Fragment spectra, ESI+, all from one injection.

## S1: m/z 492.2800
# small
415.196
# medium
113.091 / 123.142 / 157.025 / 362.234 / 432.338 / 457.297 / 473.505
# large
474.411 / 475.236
Ion formula probably C23H42NO10+. A better scan would help confirm this. Eluted at 3.6 min.

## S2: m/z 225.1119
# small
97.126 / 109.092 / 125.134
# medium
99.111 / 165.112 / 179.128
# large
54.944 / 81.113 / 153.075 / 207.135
Composition C12H17O4+; not identified further. A better scan would help confirm this. Some main peaks are unassigned, so the spectrum may be mixed. Eluted at 3.7 min.

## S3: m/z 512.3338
# small
494.324 [C24H49NO7P+ (loss of H2O)]
# medium
104.107 [C5H14NO+] / 512.334 [precursor]
# large
184.073 [C5H15NO4P+]
A weak lead: LPC 16:0;O, C24H50NO8P, [M+H]+. Eluted at 3.7 min.

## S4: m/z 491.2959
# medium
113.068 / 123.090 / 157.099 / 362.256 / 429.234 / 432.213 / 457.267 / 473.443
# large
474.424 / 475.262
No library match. Formula: undetermined. Eluted at 3.8 min.

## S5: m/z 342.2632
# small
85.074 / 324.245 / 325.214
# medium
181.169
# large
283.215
Ion formula probably C19H36NO4+. A better scan would help confirm this. Eluted at 3.8 min.

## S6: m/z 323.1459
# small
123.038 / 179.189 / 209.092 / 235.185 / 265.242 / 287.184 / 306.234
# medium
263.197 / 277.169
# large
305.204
Composition C15H24NaO6+; not identified further. Another ion of the same compound would help confirm this. Eluted at 3.9 min.

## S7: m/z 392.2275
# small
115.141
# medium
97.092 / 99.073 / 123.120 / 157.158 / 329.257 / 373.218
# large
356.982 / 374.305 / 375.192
Ion formula probably C18H34NO8+. A better scan would help confirm this. Eluted at 4.0 min.

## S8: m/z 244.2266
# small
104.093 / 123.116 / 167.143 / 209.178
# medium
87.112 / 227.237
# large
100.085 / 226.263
Ion formula probably C14H30NO2+. A better scan would help confirm this. Eluted at 4.1 min.

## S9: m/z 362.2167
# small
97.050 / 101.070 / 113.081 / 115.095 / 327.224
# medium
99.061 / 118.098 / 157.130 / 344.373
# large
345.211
Composition C17H32NO7+; not identified further. A better scan would help confirm this. Some main peaks are unassigned, so the spectrum may be mixed. Eluted at 4.1 min.

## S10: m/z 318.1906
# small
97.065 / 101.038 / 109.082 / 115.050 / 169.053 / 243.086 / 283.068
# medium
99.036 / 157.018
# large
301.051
Composition C15H28NO6+; not identified further. A better scan would help confirm this. Some main peaks are unassigned, so the spectrum may be mixed. Eluted at 4.1 min.

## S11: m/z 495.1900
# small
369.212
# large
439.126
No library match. Formula candidates: C22H31N4O7S+ (71% of fragment height). Eluted at 4.1 min.

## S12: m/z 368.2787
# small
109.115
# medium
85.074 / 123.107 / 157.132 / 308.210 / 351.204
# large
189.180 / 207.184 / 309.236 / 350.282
Ion formula probably C21H38NO4+. Eluted at 4.1 min.

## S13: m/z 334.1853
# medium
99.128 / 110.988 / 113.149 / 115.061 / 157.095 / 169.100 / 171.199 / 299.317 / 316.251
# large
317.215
Composition C15H28NO7+; not identified further. A better scan would help confirm this. Some main peaks are unassigned, so the spectrum may be mixed. Eluted at 4.2 min.

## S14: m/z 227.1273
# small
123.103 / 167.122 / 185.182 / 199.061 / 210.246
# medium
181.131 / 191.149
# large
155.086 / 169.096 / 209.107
Composition C12H19O4+; not identified further. A better scan would help confirm this. Some main peaks are unassigned, so the spectrum may be mixed. Eluted at 4.2 min.

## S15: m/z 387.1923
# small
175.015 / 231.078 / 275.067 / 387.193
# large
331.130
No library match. Formula candidates: C19H32O6P+ (100% of fragment height); C24H28NaO3+ (100% of fragment height). Top candidate: [M+H]+ of C19H31O6P. Assuming C19H32O6P+: main product ions: 331.130 C15H24O6P+, 275.067 C11H16O6P+, 231.078 C10H16O4P+, 175.015 C6H8O4P+. Mass differences fit C4H8 to 331.130. Eluted at 4.3 min.

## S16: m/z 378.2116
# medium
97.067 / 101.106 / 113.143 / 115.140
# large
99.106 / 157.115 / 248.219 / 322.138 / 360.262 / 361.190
Ion formula probably C17H32NO8+. A better scan would help confirm this. Some main peaks are unassigned, so the spectrum may be mixed. Eluted at 4.3 min.

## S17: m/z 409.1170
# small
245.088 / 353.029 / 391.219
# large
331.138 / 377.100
Likely metal adduct ion. A better scan would help confirm this. Eluted at 4.4 min.

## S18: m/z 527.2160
# small
101.059 [C5H9O2+] / 179.047 [C6H12O4P+] / 301.156
# medium
189.031 [C7H10O4P+] / 197.057 [C6H14O5P+] / 241.062 [C11H14O4P+]
# large
127.015 [C2H8O4P+] / 227.068 [C7H16O6P+] / 245.093 [C11H18O4P+] / 401.208 [C20H34O6P+ (loss of C2H7O4P)]
Likely formula C22H40O10P2 ([M+H]+, ion C22H41O10P2+). Eluted at 4.4 min.
Possible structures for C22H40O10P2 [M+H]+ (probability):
- 0.14 COP(=O)(OC)OCC(CO)(CO)COP(=O)(OC)Oc1ccc(C(C)(C)C)cc1C(C)(C)C (in silico)
- 0.86 something else

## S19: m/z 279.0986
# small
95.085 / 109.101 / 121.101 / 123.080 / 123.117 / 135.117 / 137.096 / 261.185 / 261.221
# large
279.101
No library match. Formula candidates: C11H20O6P+ (54% of fragment height). Fragments with one fitting formula: 137.096 C9H13O+, 135.117 C10H15+, 123.117 C9H15+, 123.080 C8H11O+, 121.101 C9H13+, 109.101 C8H13+, 95.085 C7H11+. Eluted at 4.4 min.

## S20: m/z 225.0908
# small
105.033 [C7H5O+ (loss of C8H8O)]
# medium
165.070 [C13H9+ (loss of C2H4O2)]
# large
197.096 [C14H13O+ (loss of CO)] / 225.091 [precursor]
[M+H-H2O]+ of C15H14O3; best candidate, uncertain: methyl 2-hydroxy-2,2-diphenylacetate, COC(=O)C(O)(c1ccccc1)c1ccccc1. Eluted at 4.5 min.
Possible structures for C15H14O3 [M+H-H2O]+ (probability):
- 0.69 methyl 2-hydroxy-2,2-diphenylacetate, COC(=O)C(O)(c1ccccc1)c1ccccc1
- 0.31 something else

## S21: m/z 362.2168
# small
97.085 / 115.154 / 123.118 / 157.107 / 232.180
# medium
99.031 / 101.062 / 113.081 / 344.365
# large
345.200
Composition C17H32NO7+; not identified further. A better scan would help confirm this. Some main peaks are unassigned, so the spectrum may be mixed. Eluted at 4.8 min.

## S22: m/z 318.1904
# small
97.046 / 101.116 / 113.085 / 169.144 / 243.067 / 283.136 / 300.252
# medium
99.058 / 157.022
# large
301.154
Composition C15H28NO6+; not identified further. A better scan would help confirm this. Eluted at 4.8 min.

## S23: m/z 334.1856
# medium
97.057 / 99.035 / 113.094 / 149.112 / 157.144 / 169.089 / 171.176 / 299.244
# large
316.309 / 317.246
Composition C15H28NO7+; not identified further. A better scan would help confirm this. Some main peaks are unassigned, so the spectrum may be mixed. Eluted at 4.9 min.

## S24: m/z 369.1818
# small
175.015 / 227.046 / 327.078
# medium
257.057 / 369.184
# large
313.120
Ion formula probably C21H25N2O4+. A better scan would help confirm this. Eluted at 5.0 min.

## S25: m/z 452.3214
# small
107.070 [C4H11O3+] / 173.081 [C8H13O4+] / 261.133
# medium
157.086 [C8H13O3+] / 217.107 [C10H17O5+] / 255.159
# large
145.122 [C8H17O2+ (*CCOCCOCCCC)] / 155.070 [C8H11O3+] / 163.133 [C8H19O3+ (*OCCOCCOCCCC)] / 317.195
Likely Bis[2-(2-butoxyethoxy)ethyl] hexandioate, CCCCOCCOCCOC(=O)CCCCC(=O)OCCOCCOCCCC (C22H42O8, [M+NH4]+). Eluted at 5.0 min.
Possible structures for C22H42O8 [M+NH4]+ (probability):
- 0.72 Bis[2-(2-butoxyethoxy)ethyl] hexandioate, CCCCOCCOCCOC(=O)CCCCC(=O)OCCOCCOCCCC
- 0.07 bis[2-[2-(2-methylpropoxy)ethoxy]ethyl] hexanedioate, CC(C)COCCOCCOC(=O)CCCCC(=O)OCCOCCOCC(C)C
- 0.03 bis[2-(2-butoxyethoxy)ethyl] 3-methylpentanedioate, CCCCOCCOCCOC(=O)CC(C)CC(=O)OCCOCCOCCCC
- 0.18 something else

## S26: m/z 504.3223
# small
101.059 / 111.080 [C7H11O+] / 113.059 / 123.080 [C8H11O+] / 319.109 [C17H20O4P+ (loss of C12H27N)]
# medium
97.064 [C6H9O+] / 99.044 / 487.296 [C29H44O4P+ (loss of NH3)]
# large
375.171 [C21H28O4P+ (loss of C8H19N)] / 431.234 [C25H36O4P+ (loss of C4H11N)]
[M+NH4]+ of C29H43O4P; best candidate, uncertain: CC(C)(C)c1cc2c(c(C(C)(C)C)c1)OP(=O)(O)Oc1c(cc(C(C)(C)C)cc1C(C)(C)C)C2. A better scan would help confirm this. Eluted at 5.1 min.
Possible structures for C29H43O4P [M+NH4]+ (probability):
- 0.56 CC(C)(C)c1cc2c(c(C(C)(C)C)c1)OP(=O)(O)Oc1c(cc(C(C)(C)C)cc1C(C)(C)C)C2
- 0.44 something else

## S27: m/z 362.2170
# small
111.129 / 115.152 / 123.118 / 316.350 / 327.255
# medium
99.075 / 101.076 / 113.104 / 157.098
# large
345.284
Composition C17H32NO7+; not identified further. A better scan would help confirm this. Some main peaks are unassigned, so the spectrum may be mixed. Eluted at 5.1 min.

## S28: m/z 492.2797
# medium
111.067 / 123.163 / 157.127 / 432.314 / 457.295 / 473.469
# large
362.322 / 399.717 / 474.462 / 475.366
Ion formula probably C23H42NO10+. A better scan would help confirm this. Some main peaks are unassigned, so the spectrum may be mixed. Eluted at 5.1 min.

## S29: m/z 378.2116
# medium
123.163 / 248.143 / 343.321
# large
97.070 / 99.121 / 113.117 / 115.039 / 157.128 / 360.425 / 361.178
Ion formula probably C17H32NO8+. A better scan would help confirm this. Some main peaks are unassigned, so the spectrum may be mixed. Eluted at 5.1 min.

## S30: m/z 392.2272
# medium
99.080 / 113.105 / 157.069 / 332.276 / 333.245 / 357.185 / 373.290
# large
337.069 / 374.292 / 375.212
Ion formula probably C18H34NO8+. A better scan would help confirm this. Some main peaks are unassigned, so the spectrum may be mixed. Eluted at 5.2 min.

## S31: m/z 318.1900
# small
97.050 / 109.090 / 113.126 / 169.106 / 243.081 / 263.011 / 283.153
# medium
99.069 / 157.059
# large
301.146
Composition C15H28NO6+; not identified further. A better scan would help confirm this. Some main peaks are unassigned, so the spectrum may be mixed. Eluted at 5.4 min.

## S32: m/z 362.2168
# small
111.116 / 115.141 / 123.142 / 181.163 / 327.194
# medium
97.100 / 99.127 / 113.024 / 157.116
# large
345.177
Composition C17H32NO7+; not identified further. A better scan would help confirm this. Eluted at 5.4 min.

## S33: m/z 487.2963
# small
431.234 [C25H36O4P+ (loss of C4H8)]
# medium
319.109 [C17H20O4P+ (loss of C12H24)]
# large
375.171 [C21H28O4P+ (loss of C8H16)]
[M+H]+ of C29H43O4P; best candidate, uncertain: CC(C)(C)c1cc2c(c(C(C)(C)C)c1)OP(=O)(O)Oc1c(cc(C(C)(C)C)cc1C(C)(C)C)C2. Likely class: Organic phosphoric acids and derivatives. Eluted at 5.5 min.
Possible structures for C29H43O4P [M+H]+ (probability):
- 0.54 CC(C)(C)c1cc2c(c(C(C)(C)C)c1)OP(=O)(O)Oc1c(cc(C(C)(C)C)cc1C(C)(C)C)C2
- 0.04 CC(C)(C)c1ccc2c(C(C)(C)C)c1Cc1c(C(C)(C)C)ccc(c1C(C)(C)C)OP(=O)(O)O2
- 0.04 COP1(=O)Oc2c(cc(C(C)(C)C)cc2C(C)(C)C)-c2cc(C(C)(C)C)cc(C(C)(C)C)c2O1
- 0.04 CC(C)(C)c1cc2c(c(C(C)(C)C)c1)Cc1c(cc(C(C)(C)C)cc1C(C)(C)C)OP(=O)(O)O2
- 0.34 something else

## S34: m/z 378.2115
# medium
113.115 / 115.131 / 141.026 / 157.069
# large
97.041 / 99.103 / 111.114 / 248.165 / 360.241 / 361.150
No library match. Formula: undetermined. Eluted at 5.5 min.

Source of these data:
Organism or sample type: Homo sapiens
Instrument: LTQ Velos ETD
Study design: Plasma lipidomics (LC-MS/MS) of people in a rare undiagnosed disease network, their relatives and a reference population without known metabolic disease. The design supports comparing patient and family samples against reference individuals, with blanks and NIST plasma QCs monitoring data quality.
Method: LC-MS/MS lipidomics positive mode
Clinical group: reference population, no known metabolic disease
Material: blood plasma
Title: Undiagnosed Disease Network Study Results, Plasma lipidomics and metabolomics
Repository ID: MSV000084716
